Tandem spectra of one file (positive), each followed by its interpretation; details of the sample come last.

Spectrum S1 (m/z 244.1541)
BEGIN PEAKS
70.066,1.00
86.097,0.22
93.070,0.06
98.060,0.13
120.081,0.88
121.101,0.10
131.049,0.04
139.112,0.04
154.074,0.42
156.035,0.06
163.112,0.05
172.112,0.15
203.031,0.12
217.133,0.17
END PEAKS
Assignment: Best ion formula, uncertain: C12H22NO4+. It comes off at 8.7 min.
Annotated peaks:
  172.112: C12H14N+ (loss of H8O4)
  163.112: C11H15O+ (loss of CH7NO3)
  139.112: C9H15O+ (loss of C3H7NO3)
  131.049: C9H7O+ (loss of C3H15NO3)
  121.101: C9H13+ (loss of C3H9NO4)
  120.081: C8H10N+ (loss of C4H12O4)
  98.060: C5H8NO+ (loss of C7H14O3)
  93.070: C7H9+ (loss of C5H13NO4)
  86.097: C5H12N+ (loss of C7H10O4)
  70.066: C4H8N+ (loss of C8H14O4)

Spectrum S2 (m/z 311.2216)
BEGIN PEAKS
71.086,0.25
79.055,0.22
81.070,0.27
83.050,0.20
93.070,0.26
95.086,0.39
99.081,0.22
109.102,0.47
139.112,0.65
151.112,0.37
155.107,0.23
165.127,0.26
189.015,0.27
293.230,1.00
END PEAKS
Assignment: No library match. No confident formula. Fragments with one fitting formula: 165.127 C11H17O+, 155.107 C9H15O2+, 151.112 C10H15O+, 139.112 C9H15O+, 109.102 C8H13+, 99.081 C6H11O+, 95.086 C7H11+, 93.070 C7H9+, 83.050 C5H7O+, 81.070 C6H9+, 79.055 C6H7+, 71.086 C5H11+. It comes off at 8.8 min.

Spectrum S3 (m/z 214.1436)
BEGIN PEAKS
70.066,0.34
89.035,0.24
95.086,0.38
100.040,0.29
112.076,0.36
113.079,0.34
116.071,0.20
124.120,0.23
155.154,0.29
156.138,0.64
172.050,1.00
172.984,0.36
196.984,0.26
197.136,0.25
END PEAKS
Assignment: The ion is C11H20NO3+. Some main peaks are unassigned, so the spectrum may be mixed. It comes off at 8.8 min.

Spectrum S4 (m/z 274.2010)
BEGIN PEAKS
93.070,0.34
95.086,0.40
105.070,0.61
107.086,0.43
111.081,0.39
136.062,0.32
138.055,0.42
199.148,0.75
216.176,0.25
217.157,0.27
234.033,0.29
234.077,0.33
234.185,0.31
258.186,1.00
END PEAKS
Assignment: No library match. No confident formula. Fragments with one fitting formula: 136.062 C5H6N5+, 111.081 C7H11O+, 95.086 C7H11+. Commonly read as 136.062 (protonated adenine), though other structures fit. It comes off at 8.8 min.

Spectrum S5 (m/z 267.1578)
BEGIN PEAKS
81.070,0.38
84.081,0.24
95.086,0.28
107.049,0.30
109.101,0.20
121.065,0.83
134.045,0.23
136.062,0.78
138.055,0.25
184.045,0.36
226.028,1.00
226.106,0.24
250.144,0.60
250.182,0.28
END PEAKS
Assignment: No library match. No confident formula. Fragments with one fitting formula: 136.062 C5H6N5+, 121.065 C8H9O+, 109.101 C8H13+, 107.049 C7H7O+, 95.086 C7H11+, 84.081 C5H10N+, 81.070 C6H9+. Commonly read as 136.062 (protonated adenine), 84.081 (lysine or pipecolate immonium), though other structures fit. It comes off at 8.9 min.

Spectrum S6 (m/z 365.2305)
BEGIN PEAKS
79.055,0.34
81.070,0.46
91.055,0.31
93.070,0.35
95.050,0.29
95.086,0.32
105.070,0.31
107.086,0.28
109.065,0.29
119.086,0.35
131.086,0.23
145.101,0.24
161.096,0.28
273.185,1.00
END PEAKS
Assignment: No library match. No confident formula. Fragments with one fitting formula: 145.101 C11H13+, 131.086 C10H11+, 119.086 C9H11+, 109.065 C7H9O+, 107.086 C8H11+, 105.070 C8H9+, 95.086 C7H11+, 95.050 C6H7O+, 93.070 C7H9+, 91.055 C7H7+, 81.070 C6H9+, 79.055 C6H7+. Commonly read as 91.055 (benzyl or tropylium), though other structures fit. It comes off at 8.9 min.

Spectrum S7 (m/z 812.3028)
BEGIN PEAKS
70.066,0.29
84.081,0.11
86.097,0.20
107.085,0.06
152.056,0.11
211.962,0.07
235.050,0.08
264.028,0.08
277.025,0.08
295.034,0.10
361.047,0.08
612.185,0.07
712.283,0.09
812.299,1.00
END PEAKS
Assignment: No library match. No confident formula. Fragments with one fitting formula: 86.097 C5H12N+, 84.081 C5H10N+, 70.066 C4H8N+. Commonly read as 86.097 (leucine or isoleucine immonium), 84.081 (lysine or pipecolate immonium), 70.066 (proline immonium), though other structures fit. It comes off at 9.0 min.

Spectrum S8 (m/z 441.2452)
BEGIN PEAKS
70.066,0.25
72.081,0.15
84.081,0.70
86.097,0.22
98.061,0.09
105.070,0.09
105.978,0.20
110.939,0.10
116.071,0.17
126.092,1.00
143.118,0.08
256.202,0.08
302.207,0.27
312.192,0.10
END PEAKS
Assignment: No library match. Formula candidates: C19H33N6O6+ (87% of fragment height). Fragments with one fitting formula: 143.118 C7H15N2O+, 126.092 C7H12NO+, 116.071 C5H10NO2+, 105.070 C8H9+, 98.061 C5H8NO+, 86.097 C5H12N+, 84.081 C5H10N+, 72.081 C4H10N+, 70.066 C4H8N+. Commonly read as 86.097 (leucine or isoleucine immonium), 84.081 (lysine or pipecolate immonium), 70.066 (proline immonium), though other structures fit. It comes off at 9.0 min.

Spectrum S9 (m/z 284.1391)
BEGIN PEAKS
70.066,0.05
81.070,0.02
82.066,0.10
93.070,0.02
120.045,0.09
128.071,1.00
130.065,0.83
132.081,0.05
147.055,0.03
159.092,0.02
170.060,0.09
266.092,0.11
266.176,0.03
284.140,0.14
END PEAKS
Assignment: [M+H]+ of C16H17N3O2; probably cyclo(L-Trp-L-Pro), O=C1NC(Cc2c[nH]c3ccccc23)C(=O)N2CCCC12 or a near isomer. A better scan would help confirm this. It comes off at 9.1 min.
Structure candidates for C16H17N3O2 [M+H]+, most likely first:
  71% cyclo(L-Trp-L-Pro), O=C1NC(Cc2c[nH]c3ccccc23)C(=O)N2CCCC12
  11% 2-Amino-N-furan-2-ylmethyl-3-(1H-indol-3-yl)-propionamide, NC(Cc1c[nH]c2ccccc12)C(=O)NCc1ccco1
  18% none of these
Annotated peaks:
  284.140: precursor
  170.060: C11H8NO+ (loss of C5H10N2O)
  132.081: C9H10N+ (loss of C7H8N2O2)
  130.065: C9H8N+ (loss of C7H10N2O2)
  128.071: C6H10NO2+ (loss of C10H8N2)
  120.045: C7H6NO+ (loss of C9H12N2O)
  82.066: C5H8N+
  70.066: C4H8N+

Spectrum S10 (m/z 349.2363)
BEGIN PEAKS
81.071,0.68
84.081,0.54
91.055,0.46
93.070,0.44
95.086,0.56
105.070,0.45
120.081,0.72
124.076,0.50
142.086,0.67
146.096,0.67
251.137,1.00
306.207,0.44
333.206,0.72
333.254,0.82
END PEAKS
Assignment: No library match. No confident formula. Fragments with one fitting formula: 146.096 C10H12N+, 142.086 C7H12NO2+, 124.076 C7H10NO+, 120.081 C8H10N+, 105.070 C8H9+, 95.086 C7H11+, 93.070 C7H9+, 91.055 C7H7+, 84.081 C5H10N+, 81.071 C6H9+. Commonly read as 120.081 (phenylalanine immonium), 91.055 (benzyl or tropylium), 84.081 (lysine or pipecolate immonium), though other structures fit. It comes off at 9.1 min.

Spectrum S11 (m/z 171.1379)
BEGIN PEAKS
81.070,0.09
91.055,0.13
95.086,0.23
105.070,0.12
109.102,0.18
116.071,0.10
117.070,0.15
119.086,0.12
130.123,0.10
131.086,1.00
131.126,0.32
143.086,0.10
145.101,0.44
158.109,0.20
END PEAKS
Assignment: C10H19O2+; most likely C10H18O2 as [M+H]+. No structure assigned. Some main peaks are unassigned, so the spectrum may be mixed. It comes off at 9.2 min.

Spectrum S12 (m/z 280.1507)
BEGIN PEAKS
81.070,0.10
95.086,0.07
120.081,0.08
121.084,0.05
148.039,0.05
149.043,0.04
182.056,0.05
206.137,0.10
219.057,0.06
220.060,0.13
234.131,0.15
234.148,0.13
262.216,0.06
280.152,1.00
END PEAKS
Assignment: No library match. No confident formula. Fragments with one fitting formula: 95.086 C7H11+, 81.070 C6H9+. It comes off at 9.2 min.

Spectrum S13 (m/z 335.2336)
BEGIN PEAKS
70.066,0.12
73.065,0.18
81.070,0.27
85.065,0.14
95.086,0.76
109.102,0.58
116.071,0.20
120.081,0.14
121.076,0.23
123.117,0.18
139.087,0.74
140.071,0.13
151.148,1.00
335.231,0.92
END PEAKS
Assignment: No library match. Formula candidates: C19H31N2O3+ (97% of fragment height). The first would be C19H30N2O3 as [M+H]+. If C19H31N2O3+: fragments: 151.148 C11H19+, 140.071 C7H10NO2+, 139.087 C7H11N2O+, 123.117 C9H15+, 121.076 C7H9N2+, 120.081 C8H10N+, 116.071 C5H10NO2+, 109.102 C8H13+, 95.086 C7H11+, 85.065 C5H9O+, 81.070 C6H9+, 73.065 C4H9O+, 70.066 C4H8N+. It comes off at 9.2 min.

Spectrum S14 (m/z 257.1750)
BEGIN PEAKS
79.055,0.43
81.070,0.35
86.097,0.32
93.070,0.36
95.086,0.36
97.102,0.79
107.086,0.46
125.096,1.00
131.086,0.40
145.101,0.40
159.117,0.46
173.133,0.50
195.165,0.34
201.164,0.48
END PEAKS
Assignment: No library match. No confident formula. Fragments with one fitting formula: 125.096 C8H13O+, 107.086 C8H11+, 97.102 C7H13+, 95.086 C7H11+, 93.070 C7H9+, 86.097 C5H12N+, 81.070 C6H9+, 79.055 C6H7+. Commonly read as 86.097 (leucine or isoleucine immonium), though other structures fit. It comes off at 9.4 min.

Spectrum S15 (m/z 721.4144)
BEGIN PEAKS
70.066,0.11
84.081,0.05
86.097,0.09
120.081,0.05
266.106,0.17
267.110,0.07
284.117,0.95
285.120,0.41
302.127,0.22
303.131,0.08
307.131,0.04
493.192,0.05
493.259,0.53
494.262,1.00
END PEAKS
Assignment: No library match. No confident formula. Fragments with one fitting formula: 120.081 C8H10N+, 86.097 C5H12N+. It comes off at 9.5 min.

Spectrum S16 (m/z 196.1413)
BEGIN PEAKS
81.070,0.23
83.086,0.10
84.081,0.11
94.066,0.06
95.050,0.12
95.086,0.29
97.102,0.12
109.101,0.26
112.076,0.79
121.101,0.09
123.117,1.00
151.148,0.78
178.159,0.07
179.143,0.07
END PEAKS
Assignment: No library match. No confident formula. Fragments with one fitting formula: 97.102 C7H13+, 84.081 C5H10N+, 83.086 C6H11+. It comes off at 9.6 min.

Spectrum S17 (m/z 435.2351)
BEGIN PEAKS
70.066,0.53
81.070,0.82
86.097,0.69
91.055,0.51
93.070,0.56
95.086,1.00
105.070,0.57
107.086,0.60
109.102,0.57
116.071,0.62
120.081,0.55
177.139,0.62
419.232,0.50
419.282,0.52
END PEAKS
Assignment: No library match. No confident formula. Fragments with one fitting formula: 120.081 C8H10N+, 116.071 C5H10NO2+, 109.102 C8H13+, 107.086 C8H11+, 105.070 C8H9+, 95.086 C7H11+, 93.070 C7H9+, 91.055 C7H7+, 86.097 C5H12N+, 81.070 C6H9+. Commonly read as 120.081 (phenylalanine immonium), 91.055 (benzyl or tropylium), 86.097 (leucine or isoleucine immonium), though other structures fit. It comes off at 10.0 min.

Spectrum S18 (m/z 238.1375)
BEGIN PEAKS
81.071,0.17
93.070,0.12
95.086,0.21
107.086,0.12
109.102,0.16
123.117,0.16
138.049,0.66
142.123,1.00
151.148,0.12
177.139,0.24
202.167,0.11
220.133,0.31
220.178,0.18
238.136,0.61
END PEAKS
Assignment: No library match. No confident formula. Fragments with one fitting formula: 151.148 C11H19+, 123.117 C9H15+, 109.102 C8H13+, 107.086 C8H11+, 95.086 C7H11+, 93.070 C7H9+, 81.071 C6H9+. It comes off at 10.1 min.

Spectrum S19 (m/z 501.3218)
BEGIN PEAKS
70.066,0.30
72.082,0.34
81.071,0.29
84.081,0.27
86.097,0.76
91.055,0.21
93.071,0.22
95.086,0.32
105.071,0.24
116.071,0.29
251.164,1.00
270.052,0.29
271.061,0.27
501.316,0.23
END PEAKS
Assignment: Possibly a dimer of the ion at 251.164. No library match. No confident formula. Fragments with one fitting formula: 116.071 C5H10NO2+, 105.071 C8H9+, 95.086 C7H11+, 93.071 C7H9+, 86.097 C5H12N+, 84.081 C5H10N+, 81.071 C6H9+, 72.082 C4H10N+, 70.066 C4H8N+. Commonly read as 86.097 (leucine or isoleucine immonium), 84.081 (lysine or pipecolate immonium), 70.066 (proline immonium), though other structures fit. It comes off at 10.1 min.

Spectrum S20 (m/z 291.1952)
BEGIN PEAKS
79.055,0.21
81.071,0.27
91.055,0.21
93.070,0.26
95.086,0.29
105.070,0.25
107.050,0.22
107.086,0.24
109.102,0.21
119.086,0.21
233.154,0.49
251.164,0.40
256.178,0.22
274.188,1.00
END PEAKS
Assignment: C18H27O3+; most likely C18H26O3 as [M+H]+. No structure assigned. It comes off at 10.4 min.
Annotated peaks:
  251.164: C15H23O3+ (loss of C3H4)
  233.154: C15H21O2+ (loss of C3H6O)
  119.086: C9H11+ (loss of C9H16O3)
  109.102: C8H13+ (loss of C10H14O3)
  107.086: C8H11+ (loss of C10H16O3)
  107.050: C7H7O+ (loss of C11H20O2)
  105.070: C8H9+ (loss of C10H18O3)
  95.086: C7H11+ (loss of C11H16O3)
  93.070: C7H9+ (loss of C11H18O3)
  91.055: C7H7+
  81.071: C6H9+
  79.055: C6H7+

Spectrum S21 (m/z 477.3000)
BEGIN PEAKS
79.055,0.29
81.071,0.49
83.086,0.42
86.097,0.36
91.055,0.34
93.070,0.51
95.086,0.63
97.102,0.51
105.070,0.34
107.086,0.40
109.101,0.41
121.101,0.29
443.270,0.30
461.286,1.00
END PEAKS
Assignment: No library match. No confident formula. Fragments with one fitting formula: 121.101 C9H13+, 109.101 C8H13+, 107.086 C8H11+, 105.070 C8H9+, 97.102 C7H13+, 95.086 C7H11+, 93.070 C7H9+, 91.055 C7H7+, 86.097 C5H12N+, 83.086 C6H11+, 81.071 C6H9+, 79.055 C6H7+. Commonly read as 91.055 (benzyl or tropylium), 86.097 (leucine or isoleucine immonium), though other structures fit. It comes off at 10.7 min.

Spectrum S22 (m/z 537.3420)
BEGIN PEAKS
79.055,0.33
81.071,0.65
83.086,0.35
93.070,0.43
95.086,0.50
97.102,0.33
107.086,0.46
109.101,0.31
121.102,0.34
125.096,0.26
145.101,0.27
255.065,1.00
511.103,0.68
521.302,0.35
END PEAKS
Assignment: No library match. No confident formula. Fragments with one fitting formula: 145.101 C11H13+, 125.096 C8H13O+, 121.102 C9H13+, 109.101 C8H13+, 107.086 C8H11+, 97.102 C7H13+, 95.086 C7H11+, 93.070 C7H9+, 83.086 C6H11+, 81.071 C6H9+, 79.055 C6H7+. It comes off at 10.8 min.

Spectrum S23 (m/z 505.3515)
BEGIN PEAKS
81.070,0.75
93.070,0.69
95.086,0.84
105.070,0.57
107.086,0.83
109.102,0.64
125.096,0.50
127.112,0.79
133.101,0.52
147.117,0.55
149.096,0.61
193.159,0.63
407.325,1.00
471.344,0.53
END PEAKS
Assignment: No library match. No confident formula. Fragments with one fitting formula: 149.096 C10H13O+, 147.117 C11H15+, 133.101 C10H13+, 127.112 C8H15O+, 125.096 C8H13O+, 109.102 C8H13+, 107.086 C8H11+, 105.070 C8H9+, 95.086 C7H11+, 93.070 C7H9+, 81.070 C6H9+. It comes off at 10.8 min.

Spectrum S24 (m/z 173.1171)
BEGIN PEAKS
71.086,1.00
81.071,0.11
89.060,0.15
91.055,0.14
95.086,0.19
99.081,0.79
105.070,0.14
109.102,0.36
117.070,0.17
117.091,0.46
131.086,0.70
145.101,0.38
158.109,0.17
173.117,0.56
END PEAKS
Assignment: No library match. No confident formula. Mass differences fit CH2O2 + H2O to 109.102. Fragments with one fitting formula: 117.091 C6H13O2+, 109.102 C8H13+, 99.081 C6H11O+, 95.086 C7H11+, 89.060 C4H9O2+, 81.071 C6H9+, 71.086 C5H11+. Commonly read as 89.060 (polyethylene glycol unit), though other structures fit. It comes off at 10.9 min.

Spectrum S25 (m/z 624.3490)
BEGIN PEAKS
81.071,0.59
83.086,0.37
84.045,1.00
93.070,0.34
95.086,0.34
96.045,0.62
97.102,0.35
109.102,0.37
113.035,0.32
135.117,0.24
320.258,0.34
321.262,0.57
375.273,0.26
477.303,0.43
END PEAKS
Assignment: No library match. Formula candidates: C31H50N3O10+ (91% of fragment height). Fragments with one fitting formula: 135.117 C10H15+, 113.035 C4H5N2O2+, 109.102 C8H13+, 97.102 C7H13+, 96.045 C5H6NO+, 95.086 C7H11+, 93.070 C7H9+, 84.045 C4H6NO+, 83.086 C6H11+, 81.071 C6H9+. Commonly read as 84.045 (glutamate or glutamine fragment), though other structures fit. It comes off at 10.9 min.

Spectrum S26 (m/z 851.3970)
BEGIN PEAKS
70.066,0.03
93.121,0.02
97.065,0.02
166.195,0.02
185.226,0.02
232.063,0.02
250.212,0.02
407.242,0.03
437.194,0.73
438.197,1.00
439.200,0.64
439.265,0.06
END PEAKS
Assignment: Best ion formula, uncertain: C48H60NaO12+. It comes off at 11.2 min.
Annotated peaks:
  439.265: C31H35O2+
  437.194: C24H30NaO6+

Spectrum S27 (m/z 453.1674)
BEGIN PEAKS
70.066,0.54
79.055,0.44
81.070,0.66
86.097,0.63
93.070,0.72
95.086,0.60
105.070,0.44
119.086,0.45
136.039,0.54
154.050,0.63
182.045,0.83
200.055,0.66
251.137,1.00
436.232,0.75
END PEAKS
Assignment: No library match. No confident formula. Fragments with one fitting formula: 154.050 C7H8NO3+, 119.086 C9H11+, 105.070 C8H9+, 95.086 C7H11+, 93.070 C7H9+, 86.097 C5H12N+, 81.070 C6H9+, 79.055 C6H7+, 70.066 C4H8N+. Commonly read as 86.097 (leucine or isoleucine immonium), 70.066 (proline immonium), though other structures fit. It comes off at 11.3 min.

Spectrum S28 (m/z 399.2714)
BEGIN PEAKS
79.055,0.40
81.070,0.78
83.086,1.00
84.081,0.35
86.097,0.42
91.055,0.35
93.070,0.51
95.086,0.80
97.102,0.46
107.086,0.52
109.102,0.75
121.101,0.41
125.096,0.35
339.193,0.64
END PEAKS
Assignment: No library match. No confident formula. Fragments with one fitting formula: 125.096 C8H13O+, 121.101 C9H13+, 109.102 C8H13+, 107.086 C8H11+, 97.102 C7H13+, 95.086 C7H11+, 93.070 C7H9+, 91.055 C7H7+, 86.097 C5H12N+, 84.081 C5H10N+, 83.086 C6H11+, 81.070 C6H9+, 79.055 C6H7+. Commonly read as 91.055 (benzyl or tropylium), 86.097 (leucine or isoleucine immonium), 84.081 (lysine or pipecolate immonium), though other structures fit. It comes off at 11.3 min.

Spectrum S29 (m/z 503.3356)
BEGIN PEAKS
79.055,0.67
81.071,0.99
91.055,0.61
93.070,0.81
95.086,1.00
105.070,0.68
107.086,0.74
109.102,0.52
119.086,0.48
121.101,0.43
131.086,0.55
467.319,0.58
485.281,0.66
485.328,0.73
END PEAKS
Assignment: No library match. No confident formula. Fragments with one fitting formula: 131.086 C10H11+, 121.101 C9H13+, 119.086 C9H11+, 109.102 C8H13+, 107.086 C8H11+, 105.070 C8H9+, 95.086 C7H11+, 93.070 C7H9+, 91.055 C7H7+, 81.071 C6H9+, 79.055 C6H7+. Commonly read as 91.055 (benzyl or tropylium), though other structures fit. It comes off at 11.3 min.

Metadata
Organism or sample type: Streptomyces clavuligerus
Mass spectrometer: Q Exactive
This injection: extract: methanol; genotype: nocE overexpression
Study: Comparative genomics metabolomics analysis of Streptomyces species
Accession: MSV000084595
